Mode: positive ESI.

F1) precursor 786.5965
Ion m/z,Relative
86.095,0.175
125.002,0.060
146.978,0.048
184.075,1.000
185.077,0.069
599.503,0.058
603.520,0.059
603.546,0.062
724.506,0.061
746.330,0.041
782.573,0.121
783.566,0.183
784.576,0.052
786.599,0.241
Ion formula probably C44H85NO8P+. Class: Glycerophospholipids. Retention time: 5.6 min.
Fragment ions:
  m/z 125.002 C2H6O4P+
  m/z 786.599 C44H85NO8P+ precursor

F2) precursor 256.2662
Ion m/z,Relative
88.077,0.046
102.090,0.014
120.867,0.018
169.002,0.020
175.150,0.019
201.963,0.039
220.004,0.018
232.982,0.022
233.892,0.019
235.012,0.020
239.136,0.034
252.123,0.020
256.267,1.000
Ion formula probably C16H34NO+. A better scan would help confirm this. Retention time: 6.1 min.

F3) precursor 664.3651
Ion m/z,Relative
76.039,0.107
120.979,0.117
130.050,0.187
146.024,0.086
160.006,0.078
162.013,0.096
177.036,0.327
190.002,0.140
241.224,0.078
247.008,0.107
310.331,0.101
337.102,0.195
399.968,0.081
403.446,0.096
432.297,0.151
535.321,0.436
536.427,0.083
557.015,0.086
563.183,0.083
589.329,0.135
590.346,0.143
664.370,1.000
Losses from the precursor: C5H7NO3 to 535.321. By mass alone: 76.039 C2H6NO2+. No confident formula. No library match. Retention time: 6.3 min.

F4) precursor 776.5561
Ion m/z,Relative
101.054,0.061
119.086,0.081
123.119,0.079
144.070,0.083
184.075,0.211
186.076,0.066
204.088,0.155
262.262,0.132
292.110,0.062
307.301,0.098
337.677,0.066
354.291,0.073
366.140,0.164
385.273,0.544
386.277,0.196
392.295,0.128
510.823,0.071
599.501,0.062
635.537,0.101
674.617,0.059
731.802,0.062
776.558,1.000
Ion formula probably C45H79NO7P+. Class: Glycerophospholipids. Retention time: 6.3 min.
Fragment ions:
  m/z 119.086 C9H11+
  m/z 123.119 C9H15+
  m/z 184.075 C5H15NO4P+
  m/z 186.076 C8H12NO4+
  m/z 292.110 C15H19NO3P+
  m/z 307.301 C21H39O+
  m/z 776.558 C45H79NO7P+ precursor

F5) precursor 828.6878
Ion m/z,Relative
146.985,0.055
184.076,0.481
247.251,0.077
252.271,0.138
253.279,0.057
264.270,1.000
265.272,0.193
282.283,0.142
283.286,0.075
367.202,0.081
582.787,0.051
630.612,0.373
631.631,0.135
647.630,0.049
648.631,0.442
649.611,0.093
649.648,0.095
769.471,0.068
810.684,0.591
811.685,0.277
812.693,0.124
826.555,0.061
Losses from the precursor: H2O to 810.684, C6H12O6 to 648.631. No confident formula. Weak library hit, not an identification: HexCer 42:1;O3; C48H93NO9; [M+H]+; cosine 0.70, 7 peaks. Retention time: 7.1 min.

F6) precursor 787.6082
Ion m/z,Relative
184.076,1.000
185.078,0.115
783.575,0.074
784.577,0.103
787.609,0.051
Ion formula probably C44H85NO8P+. The selected precursor is its M+1 isotope peak. Retention time: 8.0 min.

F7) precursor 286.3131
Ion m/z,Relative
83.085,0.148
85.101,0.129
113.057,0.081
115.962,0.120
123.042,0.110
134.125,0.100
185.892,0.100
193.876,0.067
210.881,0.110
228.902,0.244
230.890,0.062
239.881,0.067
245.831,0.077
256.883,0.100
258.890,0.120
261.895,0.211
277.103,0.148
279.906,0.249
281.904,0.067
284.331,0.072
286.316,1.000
By mass alone: 85.101 C6H13+, 83.085 C6H11+. No confident formula. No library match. Retention time: 8.5 min.

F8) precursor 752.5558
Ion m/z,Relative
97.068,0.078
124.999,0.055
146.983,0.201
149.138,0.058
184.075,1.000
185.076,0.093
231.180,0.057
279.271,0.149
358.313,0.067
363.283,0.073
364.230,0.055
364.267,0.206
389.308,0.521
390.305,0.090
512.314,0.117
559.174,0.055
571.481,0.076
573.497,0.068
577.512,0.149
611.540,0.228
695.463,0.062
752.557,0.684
Ion formula probably C43H79NO7P+. Class: Glycerophospholipids. Retention time: 8.7 min.
Fragment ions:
  m/z 124.999 C2H6O4P+
  m/z 184.075 C5H15NO4P+
  m/z 279.271 C19H35O+
  m/z 358.313 C24H40NO+
  m/z 389.308 C25H41O3+
  m/z 390.305 C24H40NO3+
  m/z 512.314 C27H47NO6P+
  m/z 571.481 C37H63O4+
  m/z 573.497 C37H65O4+
  m/z 752.557 C43H79NO7P+ precursor

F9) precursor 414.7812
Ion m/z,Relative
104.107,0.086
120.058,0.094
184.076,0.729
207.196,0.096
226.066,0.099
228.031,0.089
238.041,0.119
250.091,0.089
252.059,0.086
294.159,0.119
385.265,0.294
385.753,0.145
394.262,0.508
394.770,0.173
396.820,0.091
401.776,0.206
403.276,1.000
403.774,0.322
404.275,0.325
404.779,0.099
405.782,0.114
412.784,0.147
By mass alone: 104.107 C5H14NO+. No confident formula. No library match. Retention time: 9.0 min.

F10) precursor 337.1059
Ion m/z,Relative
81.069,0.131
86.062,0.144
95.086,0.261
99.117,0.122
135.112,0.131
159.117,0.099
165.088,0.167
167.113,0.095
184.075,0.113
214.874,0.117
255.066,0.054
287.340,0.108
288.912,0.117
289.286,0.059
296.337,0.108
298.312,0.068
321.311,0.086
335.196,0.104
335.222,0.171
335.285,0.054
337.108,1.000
By mass alone: 99.117 C7H15+, 86.062 C4H8NO+. No confident formula. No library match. Retention time: 9.5 min.

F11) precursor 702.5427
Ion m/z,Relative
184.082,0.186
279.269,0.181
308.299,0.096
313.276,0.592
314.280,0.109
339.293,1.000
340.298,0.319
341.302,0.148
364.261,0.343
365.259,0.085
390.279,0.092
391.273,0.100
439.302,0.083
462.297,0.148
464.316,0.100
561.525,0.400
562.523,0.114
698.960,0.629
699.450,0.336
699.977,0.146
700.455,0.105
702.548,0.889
C39H77NO7P+; most likely C39H76NO7P as [M+H]+. No structure assigned. Class: Glycerophospholipids. Retention time: 9.7 min.
Fragment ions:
  m/z 279.269 C19H35O+
  m/z 308.299 C20H38NO+
  m/z 313.276 C19H37O3+
  m/z 339.293 C21H39O3+
  m/z 364.261 C18H39NO4P+
  m/z 390.279 C20H41NO4P+
  m/z 462.297 C23H45NO6P+
  m/z 464.316 C23H47NO6P+
  m/z 561.525 C37H69O3+
  m/z 562.523 C36H68NO3+
  m/z 702.548 C39H77NO7P+ precursor

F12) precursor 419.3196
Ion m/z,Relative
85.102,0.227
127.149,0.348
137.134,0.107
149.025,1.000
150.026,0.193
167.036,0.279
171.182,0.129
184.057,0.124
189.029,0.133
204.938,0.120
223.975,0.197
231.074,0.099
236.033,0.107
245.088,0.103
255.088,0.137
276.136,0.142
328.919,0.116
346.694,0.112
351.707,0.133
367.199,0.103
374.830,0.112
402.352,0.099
The ion is C26H43O4+. Class: Benzene and substituted derivatives. A better scan would help confirm this. Retention time: 10.1 min.
Fragment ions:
  m/z 85.102 C6H13+
  m/z 127.149 C9H19+
  m/z 137.134 C10H17+
  m/z 149.025 C8H5O3+
  m/z 167.036 C8H7O4+
Candidates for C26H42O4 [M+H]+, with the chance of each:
  Diisononyl phthalate, CC(C)CCCCCCOC(=O)c1ccccc1C(=O)OCCCCCCC(C)C: 17%
  Octyl decyl phthalate, CCCCCCCCCCOC(=O)c1ccccc1C(=O)OCCCCCCCC: 3%
  other: 80%

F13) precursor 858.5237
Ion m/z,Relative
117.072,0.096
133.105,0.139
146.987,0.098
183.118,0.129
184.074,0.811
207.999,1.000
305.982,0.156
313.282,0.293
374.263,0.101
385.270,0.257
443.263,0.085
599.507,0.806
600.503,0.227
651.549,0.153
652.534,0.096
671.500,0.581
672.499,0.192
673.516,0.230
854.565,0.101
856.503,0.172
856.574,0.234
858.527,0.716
Ion formula probably C46H78NNaO10P+. A better scan would help confirm this. Retention time: 10.4 min.
Fragment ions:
  m/z 117.072 C9H9+
  m/z 183.118 C14H15+
  m/z 858.527 C46H78NNaO10P+ precursor

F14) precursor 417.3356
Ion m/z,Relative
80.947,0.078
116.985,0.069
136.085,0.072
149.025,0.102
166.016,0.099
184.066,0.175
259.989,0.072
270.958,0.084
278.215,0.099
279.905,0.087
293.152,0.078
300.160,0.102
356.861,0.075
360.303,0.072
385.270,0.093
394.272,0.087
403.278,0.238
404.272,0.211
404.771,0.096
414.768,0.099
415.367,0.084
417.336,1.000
Ion formula probably C27H45O3+. A better scan would help confirm this. Retention time: 10.6 min.

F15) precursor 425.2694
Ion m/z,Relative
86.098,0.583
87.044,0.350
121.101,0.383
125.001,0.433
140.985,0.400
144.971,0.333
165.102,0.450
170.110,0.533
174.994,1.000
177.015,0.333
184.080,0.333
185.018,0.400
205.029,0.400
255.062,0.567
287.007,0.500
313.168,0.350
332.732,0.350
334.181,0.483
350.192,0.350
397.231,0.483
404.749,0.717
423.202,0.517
By mass alone: 87.044 C4H7O2+, 86.098 C5H12N+. Commonly read as 86.098 (leucine or isoleucine immonium), though other structures fit. No confident formula. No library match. Retention time: 11.0 min.

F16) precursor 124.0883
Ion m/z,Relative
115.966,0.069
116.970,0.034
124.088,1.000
Ion formula probably C6H10N3+. A better scan would help confirm this. Retention time: 11.0 min.

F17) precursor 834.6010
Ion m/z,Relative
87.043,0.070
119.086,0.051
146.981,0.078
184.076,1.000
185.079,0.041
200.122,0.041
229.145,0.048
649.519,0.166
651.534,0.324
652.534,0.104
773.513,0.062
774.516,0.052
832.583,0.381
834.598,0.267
C48H85NO8P+; most likely C48H84NO8P as [M+H]+. No structure assigned. Class: Glycerophospholipids. Retention time: 11.1 min.
Fragment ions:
  m/z 87.043 C4H7O2+
  m/z 119.086 C9H11+
  m/z 229.145 C12H21O4+
  m/z 834.598 C48H85NO8P+ precursor

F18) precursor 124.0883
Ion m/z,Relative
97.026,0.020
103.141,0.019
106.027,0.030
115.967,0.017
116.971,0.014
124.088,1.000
Ion formula probably C6H10N3+. A better scan would help confirm this. Retention time: 11.6 min.

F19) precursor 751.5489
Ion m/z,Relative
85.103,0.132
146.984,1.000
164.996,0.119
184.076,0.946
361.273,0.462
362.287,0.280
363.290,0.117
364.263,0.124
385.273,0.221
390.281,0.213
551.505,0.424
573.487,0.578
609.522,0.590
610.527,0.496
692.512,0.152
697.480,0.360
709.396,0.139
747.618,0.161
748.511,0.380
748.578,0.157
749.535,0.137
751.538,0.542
By mass alone: 85.103 C6H13+. No confident formula. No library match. Retention time: 11.7 min.

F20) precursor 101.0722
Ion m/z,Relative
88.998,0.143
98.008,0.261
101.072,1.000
Ion formula probably C4H9N2O+. Retention time: 11.7 min.

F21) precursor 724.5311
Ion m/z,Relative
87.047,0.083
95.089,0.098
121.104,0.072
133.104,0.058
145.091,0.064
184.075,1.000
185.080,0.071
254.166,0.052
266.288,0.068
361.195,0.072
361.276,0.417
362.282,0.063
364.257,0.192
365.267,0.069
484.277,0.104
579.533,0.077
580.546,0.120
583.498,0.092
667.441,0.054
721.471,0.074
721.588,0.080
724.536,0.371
Ion formula probably C41H75NO7P+. Class: Glycerophospholipids. Retention time: 12.0 min.
Fragment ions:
  m/z 121.104 C9H13+
  m/z 133.104 C10H13+
  m/z 266.288 C18H36N+
  m/z 361.276 C23H37O3+
  m/z 580.546 C40H70NO+
  m/z 724.536 C41H75NO7P+ precursor

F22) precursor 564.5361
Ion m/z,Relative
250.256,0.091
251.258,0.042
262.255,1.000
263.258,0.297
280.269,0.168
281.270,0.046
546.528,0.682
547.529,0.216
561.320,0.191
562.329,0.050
Ion formula probably C36H70NO3+. This spectrum alone may not be enough to confirm it. Retention time: 12.2 min.
Fragment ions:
  m/z 250.256 C17H32N+
  m/z 262.255 C18H32N+
  m/z 546.528 C36H68NO2+ (H2O lost)

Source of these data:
Source: Mus musculus
Instrument: maXis
Preparation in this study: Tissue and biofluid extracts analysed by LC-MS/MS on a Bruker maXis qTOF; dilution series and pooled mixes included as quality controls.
Material: brain
Treatment: poly I:C, Streptococcus
Dataset: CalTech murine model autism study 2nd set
